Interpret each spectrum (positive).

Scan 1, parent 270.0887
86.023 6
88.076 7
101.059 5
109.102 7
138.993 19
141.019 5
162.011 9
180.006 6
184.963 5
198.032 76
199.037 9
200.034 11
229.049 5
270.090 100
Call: Small ions: 109.102 C8H13+, 88.076 C4H10NO+, 86.023 C3H4NO2+. Candidate ion formulas, none certain: C12H17NO4P+, score 0.26. Observed at 203 s.

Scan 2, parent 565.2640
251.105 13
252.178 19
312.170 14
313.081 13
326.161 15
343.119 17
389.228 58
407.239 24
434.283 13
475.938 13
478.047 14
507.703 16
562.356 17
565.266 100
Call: Best ion formula, uncertain: C27H42NaO11+. This scan alone may not settle the call. Observed at 205 s.

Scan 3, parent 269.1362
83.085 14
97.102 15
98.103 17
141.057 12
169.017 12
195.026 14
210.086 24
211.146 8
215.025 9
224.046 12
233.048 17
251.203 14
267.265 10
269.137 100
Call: Ion formula C12H22NaO5+; adduct and structure open. Another ion of the same compound would help confirm this. Observed at 210 s.

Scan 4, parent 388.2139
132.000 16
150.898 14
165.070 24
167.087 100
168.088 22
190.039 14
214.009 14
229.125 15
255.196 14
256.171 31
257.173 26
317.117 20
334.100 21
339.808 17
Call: Losses from the precursor: C5H8O4 to 256.171. Observed at 212 s.

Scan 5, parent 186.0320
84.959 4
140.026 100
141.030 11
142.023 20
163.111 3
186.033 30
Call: Best ion formula, uncertain: C8H9ClNO2+. The call may need more than this one scan. Observed at 215 s.
Peak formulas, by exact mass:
140.026 = C7H7ClN+ loss of CH2O2
186.033 = C8H9ClNO2+ (precursor)
Possible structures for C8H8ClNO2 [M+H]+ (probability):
2-(4-chloroanilino)acetic acid, O=C(O)CNc1ccc(Cl)cc1, p=0.48
other, p=0.52

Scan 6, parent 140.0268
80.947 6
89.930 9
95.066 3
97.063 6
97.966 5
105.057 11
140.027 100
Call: Ion formula C7H7ClN+; adduct and structure open. May be an in-source fragment. Observed at 215 s.

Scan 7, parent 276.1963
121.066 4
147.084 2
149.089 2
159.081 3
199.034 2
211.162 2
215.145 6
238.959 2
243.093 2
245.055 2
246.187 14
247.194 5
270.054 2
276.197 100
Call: Best ion formula, uncertain: C17H26NO2+. Observed at 225 s.

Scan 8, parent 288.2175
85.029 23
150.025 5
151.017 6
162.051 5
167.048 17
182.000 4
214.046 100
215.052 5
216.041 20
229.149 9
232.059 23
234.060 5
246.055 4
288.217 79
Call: Best ion formula, uncertain: C15H30NO4+. Observed at 225 s.

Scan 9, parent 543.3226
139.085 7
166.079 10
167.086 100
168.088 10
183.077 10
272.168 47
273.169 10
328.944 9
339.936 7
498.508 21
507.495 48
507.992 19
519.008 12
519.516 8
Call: Best ion formula, uncertain: C34H43N2O4+. Another ion of the same compound would help confirm this. Some main peaks are unassigned, so the spectrum may be mixed. Observed at 232 s.

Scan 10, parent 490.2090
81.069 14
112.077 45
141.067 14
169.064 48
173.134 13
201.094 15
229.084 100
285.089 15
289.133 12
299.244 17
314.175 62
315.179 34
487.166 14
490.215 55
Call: Losses from the precursor: C6H8O6 to 314.175. Small ions: 173.134 C13H17+, 112.077 C6H10NO+. Observed at 250 s.

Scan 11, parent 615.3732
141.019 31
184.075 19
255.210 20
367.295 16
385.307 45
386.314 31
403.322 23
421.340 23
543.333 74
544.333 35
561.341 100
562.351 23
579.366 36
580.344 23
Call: Ion formula C32H55O11+; adduct and structure open. This scan alone may not settle the call. Observed at 251 s.

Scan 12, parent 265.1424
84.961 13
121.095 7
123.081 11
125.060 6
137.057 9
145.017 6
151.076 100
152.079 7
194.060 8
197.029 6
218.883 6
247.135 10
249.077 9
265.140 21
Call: [M+H]+ of C15H20O4; a weak lead is Gamma-CEHC, Cc1c(O)cc2c(c1C)OC(C)(CCC(=O)O)CC2 or something close to it. This scan alone may not settle the call. Observed at 256 s.
Peak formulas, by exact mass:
123.081 = C8H11O+
125.060 = C7H9O2+
151.076 = C9H11O2+
Possible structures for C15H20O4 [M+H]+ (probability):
Gamma-CEHC, Cc1c(O)cc2c(c1C)OC(C)(CCC(=O)O)CC2, p=0.35
Cc1cc(O)c(C)c2c1OC(C)(CCC(=O)O)CC2, p=0.17
Cc1cc2c(c(C)c1O)CCC(C)(CCC(=O)O)O2, p=0.04
other, p=0.44

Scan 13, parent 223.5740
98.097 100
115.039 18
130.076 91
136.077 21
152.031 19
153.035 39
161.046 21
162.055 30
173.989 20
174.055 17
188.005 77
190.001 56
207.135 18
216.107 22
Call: Unknown. Observed at 257 s.

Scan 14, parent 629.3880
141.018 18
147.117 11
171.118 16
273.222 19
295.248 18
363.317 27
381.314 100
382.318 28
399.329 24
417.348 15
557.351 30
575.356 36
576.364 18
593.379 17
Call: Best ion formula, uncertain: C33H57O11+. This scan alone may not settle the call. Some main peaks are unassigned, so the spectrum may be mixed. Observed at 259 s.

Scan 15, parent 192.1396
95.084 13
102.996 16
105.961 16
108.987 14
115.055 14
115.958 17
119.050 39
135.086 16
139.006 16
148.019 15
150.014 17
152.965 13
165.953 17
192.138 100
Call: Ion formula C12H18NO+; adduct and structure open. This scan alone may not settle the call. Observed at 270 s.

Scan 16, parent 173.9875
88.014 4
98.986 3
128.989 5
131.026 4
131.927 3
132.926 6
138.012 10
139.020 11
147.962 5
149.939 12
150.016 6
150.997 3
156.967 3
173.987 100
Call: Best ion formula, uncertain: C7H6Cl2N+. This scan alone may not settle the call. Observed at 274 s.

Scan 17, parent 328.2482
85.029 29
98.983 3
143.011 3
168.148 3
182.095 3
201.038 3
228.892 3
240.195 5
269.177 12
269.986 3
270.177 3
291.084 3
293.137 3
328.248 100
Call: Best ion formula, uncertain: C18H34NO4+. Observed at 290 s.
Peak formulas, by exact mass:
85.029 = C4H5O2+
182.095 = C10H14O3+•
240.195 = C14H26NO2+ loss of C4H8O2
328.248 = C18H34NO4+ (precursor)

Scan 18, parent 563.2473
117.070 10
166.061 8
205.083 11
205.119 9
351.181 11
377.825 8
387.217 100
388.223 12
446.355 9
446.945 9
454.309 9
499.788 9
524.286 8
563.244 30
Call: Best ion formula, uncertain: C27H40NaO11+. Observed at 299 s.
Peak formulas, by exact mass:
117.070 = C9H9+
205.119 = C11H18NaO2+
351.181 = C19H27O6+
387.217 = C23H31O5+
563.244 = C27H40NaO11+ (precursor)

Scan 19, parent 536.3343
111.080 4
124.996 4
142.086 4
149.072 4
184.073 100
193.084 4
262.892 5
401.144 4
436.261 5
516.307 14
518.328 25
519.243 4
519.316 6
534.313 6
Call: A weak lead: PC 18:1, C26H50NO8P, [M+H]+. This scan alone may not settle the call. Observed at 305 s.
Peak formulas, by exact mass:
111.080 = C7H11O+
142.086 = C7H12NO2+
184.073 = C5H15NO4P+
436.261 = C24H39NO4P+

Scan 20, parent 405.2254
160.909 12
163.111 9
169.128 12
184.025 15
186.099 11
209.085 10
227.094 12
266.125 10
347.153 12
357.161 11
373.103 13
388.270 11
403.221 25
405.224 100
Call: Not annotated. Observed at 324 s.

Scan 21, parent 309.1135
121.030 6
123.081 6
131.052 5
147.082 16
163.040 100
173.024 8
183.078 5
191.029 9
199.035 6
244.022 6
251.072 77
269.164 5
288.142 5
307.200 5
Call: Ion formula C19H17O4+; adduct and structure open. This scan alone may not settle the call. Observed at 329 s.

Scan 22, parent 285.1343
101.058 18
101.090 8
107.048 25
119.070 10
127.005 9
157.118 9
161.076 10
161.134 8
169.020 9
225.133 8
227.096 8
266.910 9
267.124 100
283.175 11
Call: Losses from the precursor: H2O to 267.124. Candidate ion formulas, none certain: C14H21O6+, score 0.83; C15H17N4O2+, score 0.17. The first would be C14H20O6 as [M+H]+. Assuming C14H21O6+: fragments: 267.124 C14H19O5+, 161.134 C12H17+, 119.070 C5H11O3+, 107.048 C7H7O+. Observed at 353 s.

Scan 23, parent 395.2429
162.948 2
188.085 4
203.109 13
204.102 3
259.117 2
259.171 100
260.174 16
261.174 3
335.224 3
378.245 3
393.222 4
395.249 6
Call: No annotation. Observed at 360 s.

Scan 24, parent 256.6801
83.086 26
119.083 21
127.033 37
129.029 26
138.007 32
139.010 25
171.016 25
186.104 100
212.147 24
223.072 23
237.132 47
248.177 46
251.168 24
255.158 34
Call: No annotation. Observed at 431 s.

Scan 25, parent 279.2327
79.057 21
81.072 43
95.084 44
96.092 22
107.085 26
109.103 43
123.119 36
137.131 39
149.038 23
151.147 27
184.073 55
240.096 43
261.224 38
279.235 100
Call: Small ions: 107.085 C8H11+. Observed at 442 s.

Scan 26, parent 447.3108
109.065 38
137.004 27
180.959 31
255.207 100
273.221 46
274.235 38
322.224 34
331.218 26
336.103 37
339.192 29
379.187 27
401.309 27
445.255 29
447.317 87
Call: No confident match or formula. Observed at 463 s.

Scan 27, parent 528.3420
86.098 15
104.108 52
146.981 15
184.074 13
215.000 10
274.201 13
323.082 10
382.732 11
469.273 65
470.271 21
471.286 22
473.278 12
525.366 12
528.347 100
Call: Unknown. Observed at 468 s.

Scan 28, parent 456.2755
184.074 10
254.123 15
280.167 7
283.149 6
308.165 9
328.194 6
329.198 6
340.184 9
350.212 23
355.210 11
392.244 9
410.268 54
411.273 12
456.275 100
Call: Best ion formula, uncertain: C27H38NO5+. Observed at 480 s.
Peak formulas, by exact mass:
280.167 = C16H24O4+•
308.165 = C20H22NO2+
329.198 = C20H27NO3+•
340.184 = C25H24O+•
350.212 = C23H28NO2+
392.244 = C22H34NO5+ loss of C5H4
410.268 = C26H36NO3+ loss of CH2O2
456.275 = C27H38NO5+ (precursor)

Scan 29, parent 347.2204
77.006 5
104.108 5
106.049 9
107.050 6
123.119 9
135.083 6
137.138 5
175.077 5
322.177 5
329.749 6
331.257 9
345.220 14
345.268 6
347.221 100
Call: Best ion formula, uncertain: C19H32NaO4+. Another ion of the same compound would help confirm this. Observed at 495 s.

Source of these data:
Organism or sample type: Homo sapiens
Acquired on: maXis 4G
Preparation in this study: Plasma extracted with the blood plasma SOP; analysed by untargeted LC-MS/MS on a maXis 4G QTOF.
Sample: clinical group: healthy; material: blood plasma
Study: Nobel twin study blood plasma
